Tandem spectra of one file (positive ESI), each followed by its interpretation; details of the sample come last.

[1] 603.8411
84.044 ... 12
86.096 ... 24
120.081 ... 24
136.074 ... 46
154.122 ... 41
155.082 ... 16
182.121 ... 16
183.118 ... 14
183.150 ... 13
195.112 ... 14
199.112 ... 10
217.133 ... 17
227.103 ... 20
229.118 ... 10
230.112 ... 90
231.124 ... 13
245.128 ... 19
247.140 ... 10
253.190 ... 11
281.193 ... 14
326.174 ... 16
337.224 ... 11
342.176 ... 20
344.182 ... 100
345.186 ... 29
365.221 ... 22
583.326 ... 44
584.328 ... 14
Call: Fragments with one fitting formula: 120.081 C8H10N+, 86.096 C5H12N+, 84.044 C4H6NO+. RT = 204 s

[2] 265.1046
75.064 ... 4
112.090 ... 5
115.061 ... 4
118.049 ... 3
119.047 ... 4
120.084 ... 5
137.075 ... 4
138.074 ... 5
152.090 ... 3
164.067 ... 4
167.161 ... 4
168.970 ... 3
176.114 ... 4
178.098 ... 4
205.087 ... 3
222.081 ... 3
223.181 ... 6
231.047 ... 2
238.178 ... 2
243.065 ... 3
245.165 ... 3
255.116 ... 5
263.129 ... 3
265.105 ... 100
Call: Tentative composition C12H18NaO5+. Another ion of the same compound would help confirm this. RT = 206 s

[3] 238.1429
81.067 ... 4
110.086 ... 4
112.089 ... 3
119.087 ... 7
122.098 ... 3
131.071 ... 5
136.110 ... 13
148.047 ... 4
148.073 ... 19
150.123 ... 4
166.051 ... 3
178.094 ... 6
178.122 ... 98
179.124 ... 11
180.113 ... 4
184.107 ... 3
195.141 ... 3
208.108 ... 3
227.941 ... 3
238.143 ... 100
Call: Ion C13H20NO3+, likely [M+H]+ of C13H19NO3; structure open. A better scan would help confirm this. Confidence 0.79. RT = 208 s.
Annotated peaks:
- 238.143: C13H20NO3+ precursor
- 178.122: C11H16NO+

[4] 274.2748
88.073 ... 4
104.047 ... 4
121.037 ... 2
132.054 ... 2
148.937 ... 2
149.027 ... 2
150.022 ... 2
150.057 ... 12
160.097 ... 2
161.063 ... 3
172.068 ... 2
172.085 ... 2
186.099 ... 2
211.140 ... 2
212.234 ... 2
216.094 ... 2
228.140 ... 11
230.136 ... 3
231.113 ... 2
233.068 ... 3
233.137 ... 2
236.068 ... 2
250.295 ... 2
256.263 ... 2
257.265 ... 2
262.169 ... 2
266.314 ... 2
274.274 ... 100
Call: Tentative composition C16H36NO2+. A better scan would help confirm this. RT = 211 s

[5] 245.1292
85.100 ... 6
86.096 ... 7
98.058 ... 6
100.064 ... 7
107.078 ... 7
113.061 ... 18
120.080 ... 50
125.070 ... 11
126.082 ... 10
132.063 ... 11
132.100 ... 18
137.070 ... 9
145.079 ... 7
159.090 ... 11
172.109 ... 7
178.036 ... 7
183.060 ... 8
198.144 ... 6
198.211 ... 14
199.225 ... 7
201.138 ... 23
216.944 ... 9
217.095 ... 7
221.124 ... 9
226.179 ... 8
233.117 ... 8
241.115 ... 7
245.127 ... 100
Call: Composition C14H17N2O2+; not identified further. A better scan would help confirm this. RT = 211 s

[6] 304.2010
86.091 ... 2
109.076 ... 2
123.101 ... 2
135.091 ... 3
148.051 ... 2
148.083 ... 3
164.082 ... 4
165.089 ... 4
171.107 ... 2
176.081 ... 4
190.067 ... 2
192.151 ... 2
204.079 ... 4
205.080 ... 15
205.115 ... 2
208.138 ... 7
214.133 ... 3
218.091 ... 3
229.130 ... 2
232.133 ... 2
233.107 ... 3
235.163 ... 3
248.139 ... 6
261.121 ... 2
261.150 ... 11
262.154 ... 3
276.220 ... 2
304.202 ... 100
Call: Tentative composition C17H26N3O2+. A better scan would help confirm this. RT = 212 s

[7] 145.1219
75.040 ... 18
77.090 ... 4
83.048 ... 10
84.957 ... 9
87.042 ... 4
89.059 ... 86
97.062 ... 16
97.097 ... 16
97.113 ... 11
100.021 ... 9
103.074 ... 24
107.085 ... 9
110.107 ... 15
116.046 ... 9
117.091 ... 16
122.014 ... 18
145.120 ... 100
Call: Precursor loses C2H4 to 117.091, C3H6 to 103.074, C4H8 to 89.059. Fragments with one fitting formula: 117.091 C6H13O2+, 89.059 C4H9O2+. Ranked ion formulas (unconfirmed): C8H17O2+, score 0.18. RT = 213 s

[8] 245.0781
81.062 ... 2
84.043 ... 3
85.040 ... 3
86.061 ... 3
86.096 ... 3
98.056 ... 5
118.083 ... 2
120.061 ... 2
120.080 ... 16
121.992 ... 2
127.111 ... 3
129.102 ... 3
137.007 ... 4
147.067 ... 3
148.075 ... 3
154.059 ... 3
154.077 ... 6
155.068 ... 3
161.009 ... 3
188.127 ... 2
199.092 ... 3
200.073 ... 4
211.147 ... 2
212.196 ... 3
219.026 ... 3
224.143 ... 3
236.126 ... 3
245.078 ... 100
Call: Fragments with one fitting formula: 129.102 C6H13N2O+, 86.096 C5H12N+, 86.061 C4H8NO+, 85.040 C3H5N2O+. RT = 215 s

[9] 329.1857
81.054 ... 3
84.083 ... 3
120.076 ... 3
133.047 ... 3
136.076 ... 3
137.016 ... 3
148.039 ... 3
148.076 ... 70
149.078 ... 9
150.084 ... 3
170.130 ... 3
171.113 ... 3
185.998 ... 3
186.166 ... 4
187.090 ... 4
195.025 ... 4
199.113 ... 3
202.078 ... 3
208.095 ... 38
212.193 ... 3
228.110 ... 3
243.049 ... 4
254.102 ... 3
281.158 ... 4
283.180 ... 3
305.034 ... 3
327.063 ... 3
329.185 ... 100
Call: Ion C19H25N2O3+, likely [M+H]+ of C19H24N2O3; structure open. Confidence 0.83. RT = 215 s.
Annotated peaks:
- 329.185: C19H25N2O3+ precursor
- 283.180: C18H23N2O+
- 208.095: C11H14NO3+
- 148.076: C9H10NO+
- 148.039: C8H6NO2+
- 136.076: C8H10NO+

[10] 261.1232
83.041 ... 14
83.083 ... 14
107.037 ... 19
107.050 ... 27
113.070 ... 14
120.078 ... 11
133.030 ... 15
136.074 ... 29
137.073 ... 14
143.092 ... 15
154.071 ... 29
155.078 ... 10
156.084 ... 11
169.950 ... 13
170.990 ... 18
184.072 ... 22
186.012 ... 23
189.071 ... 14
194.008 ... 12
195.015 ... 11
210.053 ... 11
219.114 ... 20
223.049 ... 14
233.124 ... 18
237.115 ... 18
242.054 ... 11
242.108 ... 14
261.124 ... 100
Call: Fragments with one fitting formula: 113.070 C5H9N2O+, 107.050 C7H7O+. RT = 220 s

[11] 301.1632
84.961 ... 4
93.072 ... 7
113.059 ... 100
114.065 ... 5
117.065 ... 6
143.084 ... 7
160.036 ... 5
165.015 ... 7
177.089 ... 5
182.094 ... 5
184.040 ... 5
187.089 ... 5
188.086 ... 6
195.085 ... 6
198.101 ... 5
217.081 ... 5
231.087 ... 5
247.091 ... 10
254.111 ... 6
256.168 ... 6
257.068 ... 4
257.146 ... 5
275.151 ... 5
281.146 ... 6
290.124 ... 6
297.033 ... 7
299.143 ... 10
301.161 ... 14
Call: Fragments with one fitting formula: 117.065 C4H9N2O2+. Ranked ion formulas (unconfirmed): C15H25O6+, score 0.10. RT = 229 s

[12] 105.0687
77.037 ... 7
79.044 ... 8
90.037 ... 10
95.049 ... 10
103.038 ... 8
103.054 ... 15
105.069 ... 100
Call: Tentative composition C8H9+. RT = 230 s

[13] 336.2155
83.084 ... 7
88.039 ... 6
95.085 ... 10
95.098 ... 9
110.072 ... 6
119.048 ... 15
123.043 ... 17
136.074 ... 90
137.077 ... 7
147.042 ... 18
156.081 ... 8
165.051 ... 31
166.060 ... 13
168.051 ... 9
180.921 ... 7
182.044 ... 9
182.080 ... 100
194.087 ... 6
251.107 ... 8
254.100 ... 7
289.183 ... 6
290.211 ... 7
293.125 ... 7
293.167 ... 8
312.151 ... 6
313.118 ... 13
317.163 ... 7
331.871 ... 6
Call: Likely C10:0 N-Acyl Tyrosine, CCCCCCCCCC(=O)NC(Cc1ccc(O)cc1)C(=O)O or a close isomer (C19H29NO4, [M+H]+). A better scan would help confirm this. Confidence 0.70. RT = 230 s.
Annotated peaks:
- 290.211: C18H28NO2+
- 182.080: C9H12NO3+
- 182.044: C8H8NO4+
- 136.074: C8H10NO+
- 123.043: C7H7O2+
- 119.048: C8H7O+
- 95.085: C7H11+
- 88.039: C3H6NO2+
- 83.084: C6H11+
Structure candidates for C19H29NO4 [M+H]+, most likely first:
- 35% C10:0 N-Acyl Tyrosine, CCCCCCCCCC(=O)NC(Cc1ccc(O)cc1)C(=O)O
- 65% none of these

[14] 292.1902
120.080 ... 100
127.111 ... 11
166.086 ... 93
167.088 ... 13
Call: [M+H]+ of C17H25NO3; best candidate, uncertain: Phe-C8:0, CCCCCCCC(=O)NC(Cc1ccccc1)C(=O)O. Class: Carboxylic acids and derivatives. Confidence 0.53. RT = 233 s.
Annotated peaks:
- 166.086: C9H12NO2+
- 127.111: C8H15O+
- 120.080: C8H10N+
Structure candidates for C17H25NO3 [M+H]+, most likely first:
- 53% Phe-C8:0, CCCCCCCC(=O)NC(Cc1ccccc1)C(=O)O
- 47% none of these

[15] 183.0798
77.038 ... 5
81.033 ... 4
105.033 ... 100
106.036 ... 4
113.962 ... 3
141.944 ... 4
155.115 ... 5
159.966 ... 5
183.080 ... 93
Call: [M+H]+ of C13H10O; best candidate, uncertain: Benzophenone, O=C(c1ccccc1)c1ccccc1. A better scan would help confirm this. Confidence 0.53. RT = 234 s.
Annotated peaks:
- 183.080: C13H11O+ precursor
- 105.033: C7H5O+
- 77.038: C6H5+
Structure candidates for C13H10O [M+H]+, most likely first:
- 53% Benzophenone, O=C(c1ccccc1)c1ccccc1
- 47% none of these

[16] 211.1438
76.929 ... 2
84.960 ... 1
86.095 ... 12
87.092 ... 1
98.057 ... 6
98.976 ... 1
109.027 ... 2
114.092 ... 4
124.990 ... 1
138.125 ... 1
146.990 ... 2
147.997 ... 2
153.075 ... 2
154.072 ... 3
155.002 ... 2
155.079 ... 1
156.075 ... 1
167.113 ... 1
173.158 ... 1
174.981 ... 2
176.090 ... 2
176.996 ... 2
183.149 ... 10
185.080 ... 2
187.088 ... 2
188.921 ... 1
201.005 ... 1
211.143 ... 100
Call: [M+H]+ of C11H18N2O2; a weak lead is Cyclo(proline-leucine), CC(C)CC1NC(=O)C2CCCN2C1=O or something close to it. RT = 237 s

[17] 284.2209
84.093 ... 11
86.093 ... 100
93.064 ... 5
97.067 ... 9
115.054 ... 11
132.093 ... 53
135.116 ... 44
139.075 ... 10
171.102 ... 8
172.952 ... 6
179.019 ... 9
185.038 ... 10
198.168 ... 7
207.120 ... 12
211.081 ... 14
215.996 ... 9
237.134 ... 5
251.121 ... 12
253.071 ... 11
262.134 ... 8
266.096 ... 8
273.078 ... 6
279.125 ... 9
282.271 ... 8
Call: Composition C16H30NO3+; not identified further. A better scan would help confirm this. Much of the strong signal is not assigned to this ion. RT = 250 s

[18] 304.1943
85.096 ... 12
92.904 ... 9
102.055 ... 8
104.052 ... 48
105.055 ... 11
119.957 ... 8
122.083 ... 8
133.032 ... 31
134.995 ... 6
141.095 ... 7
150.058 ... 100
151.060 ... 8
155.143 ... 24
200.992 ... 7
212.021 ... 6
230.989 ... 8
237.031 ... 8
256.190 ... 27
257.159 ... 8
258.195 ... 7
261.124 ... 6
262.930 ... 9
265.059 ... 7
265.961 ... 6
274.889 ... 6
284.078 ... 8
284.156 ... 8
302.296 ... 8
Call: Likely 2-(decanoylamino)-4-methylsulfanylbutanoic acid, CCCCCCCCCC(=O)NC(CCSC)C(=O)O or a close isomer (C15H29NO3S, [M+H]+). Class: Carboxylic acids and derivatives. Confidence 0.75. RT = 251 s.
Annotated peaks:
- 256.190: C14H26NO3+
- 155.143: C10H19O+
- 150.058: C5H12NO2S+
- 104.052: C4H10NS+
- 102.055: C4H8NO2+
Structure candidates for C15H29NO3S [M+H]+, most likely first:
- 43% 2-(decanoylamino)-4-methylsulfanylbutanoic acid, CCCCCCCCCC(=O)NC(CCSC)C(=O)O
- 57% none of these

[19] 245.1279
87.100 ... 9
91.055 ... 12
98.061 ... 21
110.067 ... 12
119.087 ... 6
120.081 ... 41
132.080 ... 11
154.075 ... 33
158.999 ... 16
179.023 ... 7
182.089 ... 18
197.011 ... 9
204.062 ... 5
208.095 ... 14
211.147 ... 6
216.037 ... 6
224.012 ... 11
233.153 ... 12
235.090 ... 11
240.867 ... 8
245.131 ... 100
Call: Fragments with one fitting formula: 132.080 C9H10N+, 120.081 C8H10N+. RT = 254 s

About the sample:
Organism or sample type: Escherichia coli
Instrument: maXis 4G
Sample metadata: extract: solid-phase extraction, methanol eluate; medium: tryptic soy broth; material: culture supernatant
Project: AMG Bloom Attack
